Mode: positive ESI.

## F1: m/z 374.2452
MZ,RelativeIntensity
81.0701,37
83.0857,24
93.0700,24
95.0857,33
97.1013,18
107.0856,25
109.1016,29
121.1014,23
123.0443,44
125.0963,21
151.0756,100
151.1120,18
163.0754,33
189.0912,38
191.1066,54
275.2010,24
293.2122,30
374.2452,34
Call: Small ions: 151.1120 C10H15O+, 151.0756 C9H11O2+, 125.0963 C8H13O+, 123.0443 C7H7O2+, 109.1016 C8H13+, 107.0856 C8H11+, 97.1013 C7H13+, 95.0857 C7H11+, 93.0700 C7H9+, 83.0857 C6H11+, 81.0701 C6H9+. Ranked ion formulas (unconfirmed): C21H32N3O3+ (100% of fragment height); C19H37NO4P+ (100% of fragment height). tR 5.4 min.

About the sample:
Organism or sample type: Mus musculus
Acquired on: Q Exactive
Study design: Pregnant mouse dams were given ampicillin or PBS either before delivery (antepartum) or after birth (postpartum). Fecal and serum samples from dams and infants were profiled by untargeted LC-MS/MS over time to see how maternal antibiotics change the metabolome.
Sample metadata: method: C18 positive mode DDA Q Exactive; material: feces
Data set: Maternal Infant Mouse Antibiotics
Keywords: antibiotics, milk
